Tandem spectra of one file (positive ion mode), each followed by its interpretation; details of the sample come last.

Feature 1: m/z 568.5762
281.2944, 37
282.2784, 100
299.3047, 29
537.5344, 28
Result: C35H74N3O2+; most likely C35H70N2O2 as [M+NH4]+. No structure assigned. RT = 6.1 min.
Chance of each structure for C35H70N2O2 [M+NH4]+: N-[2-(hexadecanoylamino)ethyl]heptadecanamide, CCCCCCCCCCCCCCCCC(=O)NCCNC(=O)CCCCCCCCCCCCCCC 0.44; none of these 0.56

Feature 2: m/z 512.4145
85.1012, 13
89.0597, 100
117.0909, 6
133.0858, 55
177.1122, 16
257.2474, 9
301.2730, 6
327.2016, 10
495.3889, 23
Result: [M+NH4]+ of C26H54O8; probably Dodecylheptaglycol, CCCCCCCCCCCCOCCOCCOCCOCCOCCOCCOCCO or a near isomer. RT = 5.5 min.
Chance of each structure for C26H54O8 [M+NH4]+: Dodecylheptaglycol, CCCCCCCCCCCCOCCOCCOCCOCCOCCOCCOCCO 0.70; none of these 0.30

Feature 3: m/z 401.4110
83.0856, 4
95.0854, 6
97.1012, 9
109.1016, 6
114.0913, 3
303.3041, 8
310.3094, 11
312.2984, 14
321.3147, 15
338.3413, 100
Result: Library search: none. No formula scored well. RT = 5.6 min

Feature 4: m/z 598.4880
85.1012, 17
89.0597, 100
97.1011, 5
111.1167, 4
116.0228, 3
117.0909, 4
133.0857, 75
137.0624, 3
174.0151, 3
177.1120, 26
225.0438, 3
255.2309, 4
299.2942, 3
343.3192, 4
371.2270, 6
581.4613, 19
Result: [M+NH4]+ of C31H64O9; a weak lead is CCCCCCCCCCCCCCCOCCOCCOCCOCCOCCOCCOCCOCCO or something close to it. Likely class: Organooxygen compounds. RT = 5.8 min.
Chance of each structure for C31H64O9 [M+NH4]+: CCCCCCCCCCCCCCCOCCOCCOCCOCCOCCOCCOCCOCCO 0.68; none of these 0.32

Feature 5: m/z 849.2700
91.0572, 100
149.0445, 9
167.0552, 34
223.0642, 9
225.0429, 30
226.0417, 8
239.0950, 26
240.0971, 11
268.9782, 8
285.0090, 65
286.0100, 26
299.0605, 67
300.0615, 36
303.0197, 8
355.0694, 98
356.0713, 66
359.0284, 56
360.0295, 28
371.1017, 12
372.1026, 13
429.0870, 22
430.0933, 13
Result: Reads as siloxane background ion. RT = 6.1 min

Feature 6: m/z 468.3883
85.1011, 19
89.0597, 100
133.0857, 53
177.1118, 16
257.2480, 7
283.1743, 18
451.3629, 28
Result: C24H54NO7+; most likely C24H50O7 as [M+NH4]+. No structure assigned. Likely class: Organooxygen compounds. RT = 5.5 min.
Chance of each structure for C24H50O7 [M+NH4]+: Hexaethylene glycol monododecyl ether, CCCCCCCCCCCCOCCOCCOCCOCCOCCOCCO 0.38; CCCCCCCCCCC(C)OCCOCCOCCOCCOCCOCCO (in silico) 0.05; none of these 0.57

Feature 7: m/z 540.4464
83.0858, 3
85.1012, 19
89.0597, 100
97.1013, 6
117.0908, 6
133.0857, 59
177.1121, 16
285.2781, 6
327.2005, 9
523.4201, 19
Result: [M+NH4]+ of C28H58O8; a weak lead is CCCCCCCCCCCCCCOCCOCCOCCOCCOCCOCCOCCO or something close to it. Likely class: Organooxygen compounds. RT = 5.7 min.
Chance of each structure for C28H58O8 [M+NH4]+: CCCCCCCCCCCCCCOCCOCCOCCOCCOCCOCCOCCO 0.52; none of these 0.48

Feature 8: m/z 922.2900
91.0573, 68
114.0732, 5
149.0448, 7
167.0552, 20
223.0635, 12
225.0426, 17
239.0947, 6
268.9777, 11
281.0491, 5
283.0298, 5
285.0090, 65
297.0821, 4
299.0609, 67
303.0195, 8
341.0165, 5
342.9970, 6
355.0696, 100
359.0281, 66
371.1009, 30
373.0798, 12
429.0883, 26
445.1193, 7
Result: Reads as siloxane background ion. RT = 6.5 min

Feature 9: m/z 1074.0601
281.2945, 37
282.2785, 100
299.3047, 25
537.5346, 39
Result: Best ion formula, uncertain: C68H137N4O4+. RT = 6.1 min.
Chance of each structure for C34H68N2O2 [2M+H]+: N-[2-(hexadecanoylamino)ethyl]hexadecanamide, CCCCCCCCCCCCCCCC(=O)NCCNC(=O)CCCCCCCCCCCCCCC 0.30; 2-pentyl-N-[2-(2-pentylundecanoylamino)ethyl]undecanamide, CCCCCCCCCC(CCCCC)C(=O)NCCNC(=O)C(CCCCC)CCCCCCCCC 0.03; CCCCCCCCCCCCCCCC(=O)NCC(C)CNC(=O)CCCCCCCCCCCCC (in silico) 0.03; none of these 0.64

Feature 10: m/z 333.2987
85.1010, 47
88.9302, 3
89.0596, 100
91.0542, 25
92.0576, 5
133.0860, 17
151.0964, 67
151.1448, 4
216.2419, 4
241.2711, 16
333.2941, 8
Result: [M+H]+ of C19H40O4; a weak lead is 2-[2-(2-tridecoxyethoxy)ethoxy]ethanol, CCCCCCCCCCCCCOCCOCCOCCO or something close to it. RT = 5.5 min.
Chance of each structure for C19H40O4 [M+H]+: 2-[2-(2-tridecoxyethoxy)ethoxy]ethanol, CCCCCCCCCCCCCOCCOCCOCCO 0.61; 2-[2-[2-(11-methyldodecoxy)ethoxy]ethoxy]ethanol, CC(C)CCCCCCCCCCOCCOCCOCCO 0.04; none of these 0.35

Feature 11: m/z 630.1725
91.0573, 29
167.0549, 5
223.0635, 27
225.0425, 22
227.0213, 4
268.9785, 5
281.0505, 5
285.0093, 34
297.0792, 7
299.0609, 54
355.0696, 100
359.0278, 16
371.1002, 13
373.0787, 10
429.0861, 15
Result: Reads as siloxane background ion. RT = 5.6 min

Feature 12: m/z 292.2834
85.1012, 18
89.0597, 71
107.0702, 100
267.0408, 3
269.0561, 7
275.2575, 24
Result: [M+NH4]+ of C16H34O3; a weak lead is 2-(2-dodecoxyethoxy)ethanol, CCCCCCCCCCCCOCCOCCO or something close to it. Likely class: Organooxygen compounds. RT = 5.5 min.
Chance of each structure for C16H34O3 [M+NH4]+: 2-(2-dodecoxyethoxy)ethanol, CCCCCCCCCCCCOCCOCCO 0.54; 2-[2-(10-methylundecoxy)ethoxy]ethanol, CC(C)CCCCCCCCCOCCOCCO 0.04; 2-[2-(9-methylundecoxy)ethoxy]ethanol, CCC(C)CCCCCCCCOCCOCCO 0.03; none of these 0.39

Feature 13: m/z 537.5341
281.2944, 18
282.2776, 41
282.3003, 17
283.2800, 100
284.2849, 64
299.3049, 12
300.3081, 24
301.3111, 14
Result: Best ion formula, uncertain: C34H69N2O2+. RT = 6.1 min

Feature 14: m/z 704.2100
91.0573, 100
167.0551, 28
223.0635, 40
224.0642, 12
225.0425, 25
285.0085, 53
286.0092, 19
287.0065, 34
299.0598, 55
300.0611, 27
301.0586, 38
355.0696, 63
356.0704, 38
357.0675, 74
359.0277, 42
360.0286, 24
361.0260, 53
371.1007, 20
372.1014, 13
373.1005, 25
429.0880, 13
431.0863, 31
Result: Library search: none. No formula scored well. RT = 6.0 min

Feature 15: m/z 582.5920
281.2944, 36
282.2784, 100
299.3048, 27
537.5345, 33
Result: [M+NH4]+ of C36H72N2O2; a weak lead is N-[2-(hexadecanoylamino)ethyl]octadecanamide, CCCCCCCCCCCCCCCCCC(=O)NCCNC(=O)CCCCCCCCCCCCCCC or something close to it. RT = 6.2 min.
Chance of each structure for C36H72N2O2 [M+NH4]+: N-[2-(hexadecanoylamino)ethyl]octadecanamide, CCCCCCCCCCCCCCCCCC(=O)NCCNC(=O)CCCCCCCCCCCCCCC 0.65; none of these 0.35

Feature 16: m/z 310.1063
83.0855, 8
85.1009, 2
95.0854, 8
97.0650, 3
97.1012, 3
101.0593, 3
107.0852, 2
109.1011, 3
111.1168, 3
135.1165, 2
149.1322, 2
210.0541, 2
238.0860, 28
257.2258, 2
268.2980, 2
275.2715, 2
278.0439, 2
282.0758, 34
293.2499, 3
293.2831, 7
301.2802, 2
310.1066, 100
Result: C18H16NO4+; most likely C18H15NO4 as [M+H]+. No structure assigned. RT = 5.4 min.
Chance of each structure for C18H15NO4 [M+H]+: ethyl 4-(1,3-dioxo-4H-isoquinolin-2-yl)benzoate, CCOC(=O)c1ccc(N2C(=O)Cc3ccccc3C2=O)cc1 0.29; none of these 0.71

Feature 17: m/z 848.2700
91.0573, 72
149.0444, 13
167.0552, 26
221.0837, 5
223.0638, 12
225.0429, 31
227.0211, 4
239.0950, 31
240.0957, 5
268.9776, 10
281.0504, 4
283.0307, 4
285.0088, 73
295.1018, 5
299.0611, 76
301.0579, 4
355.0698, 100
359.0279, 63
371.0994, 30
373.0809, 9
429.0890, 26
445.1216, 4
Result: Reads as siloxane background ion. RT = 6.0 min

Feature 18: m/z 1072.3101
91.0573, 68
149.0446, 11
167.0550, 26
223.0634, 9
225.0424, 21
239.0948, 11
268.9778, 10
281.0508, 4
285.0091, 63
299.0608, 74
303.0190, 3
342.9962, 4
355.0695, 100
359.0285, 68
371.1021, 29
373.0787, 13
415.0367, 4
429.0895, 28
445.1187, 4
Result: Reads as siloxane background ion. RT = 5.8 min

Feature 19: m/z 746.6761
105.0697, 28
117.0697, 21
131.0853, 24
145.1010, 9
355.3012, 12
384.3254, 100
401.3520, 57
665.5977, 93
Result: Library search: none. No formula scored well. RT = 6.0 min

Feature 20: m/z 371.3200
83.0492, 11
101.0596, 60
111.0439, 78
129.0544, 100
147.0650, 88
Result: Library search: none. No formula scored well. RT = 5.9 min

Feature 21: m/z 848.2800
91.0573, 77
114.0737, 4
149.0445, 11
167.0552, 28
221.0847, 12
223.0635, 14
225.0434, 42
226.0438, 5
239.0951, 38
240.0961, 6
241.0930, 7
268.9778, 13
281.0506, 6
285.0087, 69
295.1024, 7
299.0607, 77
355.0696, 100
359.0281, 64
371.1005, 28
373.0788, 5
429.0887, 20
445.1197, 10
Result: Reads as siloxane background ion. RT = 6.0 min

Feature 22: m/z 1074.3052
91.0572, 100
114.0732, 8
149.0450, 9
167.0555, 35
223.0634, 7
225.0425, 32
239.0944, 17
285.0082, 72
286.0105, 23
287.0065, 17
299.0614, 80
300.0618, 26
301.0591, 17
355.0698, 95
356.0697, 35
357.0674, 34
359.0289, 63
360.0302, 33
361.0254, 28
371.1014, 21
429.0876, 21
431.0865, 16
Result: Reads as siloxane background ion. RT = 5.8 min

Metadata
Instrument: Q Exactive
Run type: pooled QC
Study: Fungal Siderophores
Repository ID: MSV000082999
